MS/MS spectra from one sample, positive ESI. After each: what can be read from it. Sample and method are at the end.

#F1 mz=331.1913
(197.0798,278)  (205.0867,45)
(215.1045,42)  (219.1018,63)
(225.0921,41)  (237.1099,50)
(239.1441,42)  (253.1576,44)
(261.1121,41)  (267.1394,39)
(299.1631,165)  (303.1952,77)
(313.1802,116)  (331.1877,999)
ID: Tentative formulas, best first: C20H27O4+ (67% of fragment height). If right, neutral C20H26O4, [M+H]+. Assuming C20H27O4+: peaks explained: 313.1802 C20H25O3+, 303.1952 C19H27O3+, 299.1631 C19H23O3+, 267.1394 C18H19O2+, 261.1121 C15H17O4+, 253.1576 C18H21O+, 239.1441 C17H19O+, 219.1018 C13H15O3+, 205.0867 C12H13O3+, 197.0798 C10H13O4+. It comes off at 568 s.

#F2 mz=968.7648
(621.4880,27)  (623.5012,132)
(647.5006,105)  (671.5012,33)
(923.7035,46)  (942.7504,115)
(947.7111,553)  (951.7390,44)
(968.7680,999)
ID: Composition C63H102NO6+; not identified further. It comes off at 587 s.

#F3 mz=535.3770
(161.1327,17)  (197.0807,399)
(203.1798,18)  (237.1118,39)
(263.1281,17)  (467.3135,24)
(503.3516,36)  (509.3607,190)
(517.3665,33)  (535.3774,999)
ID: Tentative formulas, best first: C35H51O4+ (97% of fragment height). Assuming C35H51O4+: fragments: 517.3665 C35H49O3+, 509.3607 C33H49O4+, 503.3516 C34H47O3+, 467.3135 C30H43O4+, 263.1281 C15H19O4+, 237.1118 C13H17O4+, 203.1798 C15H23+, 197.0807 C10H13O4+, 161.1327 C12H17+. It comes off at 566 s.

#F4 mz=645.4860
(197.0808,312) [C10H13O4+]  (237.1123,22) [C13H17O4+]
(585.4232,13)  (591.4390,16) [C39H59O4+ (C4H6 lost)]
(603.4390,261) [C40H59O4+ (C3H6 lost)]  (603.5312,66)
(613.4598,21) [C42H61O3+ (CH4O lost)]  (627.4771,25) [C43H63O3+ (H2O lost)]
(645.4863,999) [precursor]
ID: Best ion formula, uncertain: C43H65O4+. It comes off at 567 s.

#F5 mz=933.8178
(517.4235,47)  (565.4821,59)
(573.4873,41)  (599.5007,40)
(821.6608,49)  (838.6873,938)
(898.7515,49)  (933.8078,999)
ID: Best ion formula, uncertain: C57H109N2O7+. Another ion of the same compound would help confirm this. It comes off at 564 s.

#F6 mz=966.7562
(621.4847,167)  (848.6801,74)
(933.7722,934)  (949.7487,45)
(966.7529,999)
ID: Best ion formula, uncertain: C63H100NO6+. A better scan would help confirm this. It comes off at 582 s.

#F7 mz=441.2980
(181.0874,73)  (197.0803,971) [C10H13O4+]
(219.1022,62) [C13H15O3+]  (221.1183,58) [C13H17O3+]
(231.1004,69)  (237.1117,82) [C13H17O4+]
(299.1642,76) [C19H23O3+]  (367.2260,81) [C24H31O3+ (C4H10O lost)]
(373.2353,76)  (381.2409,114) [C25H33O3+ (C3H8O lost)]
(399.2505,757)  (409.2726,69) [C27H37O3+ (CH4O lost)]
(423.2896,148) [C28H39O3+ (H2O lost)]  (441.2987,999) [precursor]
ID: Best ion formula, uncertain: C28H41O4+. A better scan would help confirm this. It comes off at 568 s.

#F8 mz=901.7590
(337.2735,45) [C21H37O3+]  (595.4684,593) [C34H63N2O6+]
(597.4868,586)  (599.5012,351)
(618.5134,42) [C38H68NO5+]  (619.5219,81)
(875.7096,245)  (892.7350,833)
(901.7615,999) [precursor]
ID: Best ion formula, uncertain: C55H101N2O7+. Another ion of the same compound would help confirm this. It comes off at 579 s.

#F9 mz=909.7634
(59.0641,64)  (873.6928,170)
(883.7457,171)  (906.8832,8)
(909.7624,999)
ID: Best ion formula, uncertain: C57H101N2O6+. Another ion of the same compound would help confirm this. It comes off at 587 s.

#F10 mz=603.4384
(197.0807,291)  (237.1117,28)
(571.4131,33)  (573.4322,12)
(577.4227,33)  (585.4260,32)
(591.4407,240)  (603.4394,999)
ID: Tentative formulas, best first: C40H59O4+ (85% of fragment height); C35H59N2O6+ (87% of fragment height). If right, neutral C40H58O4, [M+H]+. Assuming C40H59O4+: fragment formulas: 577.4227 C38H57O4+, 573.4322 C39H57O3+, 571.4131 C39H55O3+, 237.1117 C13H17O4+, 197.0807 C10H13O4+. Precursor loses CH4O to 571.4131. It comes off at 566 s.

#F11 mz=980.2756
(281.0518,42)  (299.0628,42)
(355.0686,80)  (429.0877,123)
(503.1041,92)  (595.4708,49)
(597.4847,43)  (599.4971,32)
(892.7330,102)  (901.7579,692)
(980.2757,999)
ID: Likely siloxane background ion. A better scan would help confirm this. It comes off at 579 s.

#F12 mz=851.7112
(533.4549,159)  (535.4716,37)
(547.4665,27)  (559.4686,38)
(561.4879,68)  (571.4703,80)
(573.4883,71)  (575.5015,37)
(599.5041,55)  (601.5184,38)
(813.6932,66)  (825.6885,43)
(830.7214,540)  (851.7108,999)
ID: Best ion formula, uncertain: C55H95O6+. It comes off at 589 s.

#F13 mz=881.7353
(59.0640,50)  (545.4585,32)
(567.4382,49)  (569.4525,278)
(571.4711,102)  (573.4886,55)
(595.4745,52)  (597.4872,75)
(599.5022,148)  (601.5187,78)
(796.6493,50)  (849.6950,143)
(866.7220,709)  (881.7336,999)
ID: Best ion formula, uncertain: C55H97N2O6+. Another ion of the same compound would help confirm this. It comes off at 576 s.

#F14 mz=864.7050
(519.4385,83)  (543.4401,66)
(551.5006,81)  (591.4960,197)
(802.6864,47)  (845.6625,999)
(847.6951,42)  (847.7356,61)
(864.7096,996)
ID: Best ion formula, uncertain: C55H94NO6+. It comes off at 571 s.

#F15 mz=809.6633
(184.0729,108) [C9H12O4+•]  (467.4099,381)
(493.4259,558)  (495.4382,176) [C29H60NaO4+]
(521.4545,229)  (523.4779,57)
(549.4905,246) [C35H65O4+]  (577.5174,581)
(766.6889,726)  (781.5556,221)
(781.6154,60)  (781.6502,129)
(781.6915,242)  (809.6613,999) [precursor]
ID: Best ion formula, uncertain: C50H90NaO6+. Another ion of the same compound would help confirm this. It comes off at 586 s.

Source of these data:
Organism or sample type: Rattus norvegicus
Preparation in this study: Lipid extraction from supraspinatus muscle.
Sample metadata: time: 10 days after surgery; setting: right shoulder; material: supraspinatus muscle; health: rotator cuff tear
Dataset: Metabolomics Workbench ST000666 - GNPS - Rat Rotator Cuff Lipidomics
